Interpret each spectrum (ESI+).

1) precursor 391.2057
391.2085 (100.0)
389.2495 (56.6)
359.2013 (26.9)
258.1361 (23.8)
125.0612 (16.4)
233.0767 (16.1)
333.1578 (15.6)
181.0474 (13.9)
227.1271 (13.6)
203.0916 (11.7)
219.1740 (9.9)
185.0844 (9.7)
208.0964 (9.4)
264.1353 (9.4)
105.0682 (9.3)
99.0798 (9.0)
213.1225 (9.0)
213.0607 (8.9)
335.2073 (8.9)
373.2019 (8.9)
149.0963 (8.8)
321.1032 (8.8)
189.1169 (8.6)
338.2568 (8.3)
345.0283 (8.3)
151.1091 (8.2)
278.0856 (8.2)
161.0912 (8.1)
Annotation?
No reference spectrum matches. No confident formula. Fragments with one fitting formula: 161.0912 C6H13N2O3+, 149.0963 C10H13O+. Retention time: 3.7 min.

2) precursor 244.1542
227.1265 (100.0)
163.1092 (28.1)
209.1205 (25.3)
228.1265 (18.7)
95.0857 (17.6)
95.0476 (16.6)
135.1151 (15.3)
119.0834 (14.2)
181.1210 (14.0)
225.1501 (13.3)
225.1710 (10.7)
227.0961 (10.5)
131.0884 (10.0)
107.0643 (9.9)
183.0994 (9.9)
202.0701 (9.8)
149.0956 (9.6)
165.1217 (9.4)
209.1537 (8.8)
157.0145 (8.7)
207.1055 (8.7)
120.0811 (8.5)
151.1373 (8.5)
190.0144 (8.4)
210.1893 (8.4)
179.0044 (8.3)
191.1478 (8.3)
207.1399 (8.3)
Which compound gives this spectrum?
Ion formula C12H22NO4+; adduct and structure open. Retention time: 3.7 min.

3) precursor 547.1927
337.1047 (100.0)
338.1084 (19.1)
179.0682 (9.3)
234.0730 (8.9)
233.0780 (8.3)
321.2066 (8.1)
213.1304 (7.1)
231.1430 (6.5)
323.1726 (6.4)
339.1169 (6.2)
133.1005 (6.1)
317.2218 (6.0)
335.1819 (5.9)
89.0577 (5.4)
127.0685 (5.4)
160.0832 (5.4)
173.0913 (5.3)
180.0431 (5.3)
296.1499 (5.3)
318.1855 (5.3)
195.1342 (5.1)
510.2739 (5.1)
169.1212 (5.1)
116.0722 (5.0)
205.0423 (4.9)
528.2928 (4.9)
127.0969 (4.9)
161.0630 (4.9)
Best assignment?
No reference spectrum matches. No confident formula. Fragments with one fitting formula: 173.0913 C7H13N2O3+, 133.1005 C10H13+. Retention time: 3.8 min.

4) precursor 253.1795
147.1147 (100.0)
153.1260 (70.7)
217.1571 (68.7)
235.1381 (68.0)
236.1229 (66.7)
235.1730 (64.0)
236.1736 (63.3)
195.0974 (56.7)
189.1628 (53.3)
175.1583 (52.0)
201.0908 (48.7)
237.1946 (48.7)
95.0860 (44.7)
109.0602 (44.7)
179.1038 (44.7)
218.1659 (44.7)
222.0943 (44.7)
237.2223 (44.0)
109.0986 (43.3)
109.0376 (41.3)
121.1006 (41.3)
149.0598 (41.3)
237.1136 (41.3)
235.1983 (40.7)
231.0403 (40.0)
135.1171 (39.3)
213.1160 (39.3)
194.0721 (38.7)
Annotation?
Tentative composition C15H25O3+. Some main peaks are unassigned, so the spectrum may be mixed. Retention time: 3.9 min.

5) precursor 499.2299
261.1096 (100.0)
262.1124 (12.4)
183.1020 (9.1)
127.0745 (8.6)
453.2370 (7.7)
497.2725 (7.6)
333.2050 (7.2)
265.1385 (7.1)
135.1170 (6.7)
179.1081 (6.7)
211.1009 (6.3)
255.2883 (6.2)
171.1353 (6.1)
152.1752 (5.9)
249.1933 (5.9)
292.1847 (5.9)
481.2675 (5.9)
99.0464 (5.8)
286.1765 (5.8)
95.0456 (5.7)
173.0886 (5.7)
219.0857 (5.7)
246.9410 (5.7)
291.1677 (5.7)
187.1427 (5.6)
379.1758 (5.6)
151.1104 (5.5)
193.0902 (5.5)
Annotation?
Tentative composition C26H36NaO8+. Estimated probability 0.80. Retention time: 4.0 min.
Annotated peaks: 95.0456: C4H8NaO+; 127.0745: C7H11O2+; 135.1170: C10H15+; 151.1104: C10H15O+; 219.0857: C9H15O6+; 265.1385: C13H22NaO4+; 333.2050: C20H29O4+; 379.1758: C20H27O7+

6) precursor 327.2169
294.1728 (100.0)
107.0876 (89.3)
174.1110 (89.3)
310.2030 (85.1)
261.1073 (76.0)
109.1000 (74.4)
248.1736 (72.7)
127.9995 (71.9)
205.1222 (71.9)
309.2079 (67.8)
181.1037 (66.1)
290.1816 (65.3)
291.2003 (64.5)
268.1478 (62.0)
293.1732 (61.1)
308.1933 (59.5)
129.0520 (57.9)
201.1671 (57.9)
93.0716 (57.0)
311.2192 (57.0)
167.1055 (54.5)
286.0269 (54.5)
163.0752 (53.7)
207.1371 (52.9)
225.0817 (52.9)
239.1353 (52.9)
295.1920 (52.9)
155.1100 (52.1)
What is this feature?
Tentative composition C18H31O5+. Some main peaks are unassigned, so the spectrum may be mixed. Retention time: 4.2 min.

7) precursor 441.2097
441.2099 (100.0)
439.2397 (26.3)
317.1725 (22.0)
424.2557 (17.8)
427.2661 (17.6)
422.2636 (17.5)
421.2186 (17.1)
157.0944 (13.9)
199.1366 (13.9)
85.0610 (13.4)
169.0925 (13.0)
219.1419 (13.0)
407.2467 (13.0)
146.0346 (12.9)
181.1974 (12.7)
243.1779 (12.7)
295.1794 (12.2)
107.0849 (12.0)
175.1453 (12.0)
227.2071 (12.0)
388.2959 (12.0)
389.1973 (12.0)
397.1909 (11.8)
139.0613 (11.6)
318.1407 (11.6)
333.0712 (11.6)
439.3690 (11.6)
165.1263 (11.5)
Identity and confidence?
Ion formula C20H34NaO9+; adduct and structure open. Another ion of the same compound would help confirm this. Some main peaks are unassigned, so the spectrum may be mixed. Retention time: 4.2 min.

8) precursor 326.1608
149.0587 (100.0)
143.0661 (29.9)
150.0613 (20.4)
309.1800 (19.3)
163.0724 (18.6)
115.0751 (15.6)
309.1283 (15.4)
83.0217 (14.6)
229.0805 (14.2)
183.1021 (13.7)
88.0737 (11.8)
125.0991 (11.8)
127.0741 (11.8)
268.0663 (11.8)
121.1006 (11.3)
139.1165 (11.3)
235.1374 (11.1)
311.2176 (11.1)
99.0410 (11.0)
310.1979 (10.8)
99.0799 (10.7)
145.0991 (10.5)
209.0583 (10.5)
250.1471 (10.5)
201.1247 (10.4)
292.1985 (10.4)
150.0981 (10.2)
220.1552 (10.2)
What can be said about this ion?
Tentative composition C16H24NO6+. Some main peaks are unassigned, so the spectrum may be mixed. Retention time: 4.3 min.

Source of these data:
Organism: Homo sapiens
Instrument: maXis
Preparation in this study: Swab samples analyzed by LC-MS on a C18 column in positive mode, maXis instrument.
Method: C18 column, positive mode, maXis
Material: skin swab, eye
Project: Surferbiome London
Tags: surferbiome, american gut
Accession: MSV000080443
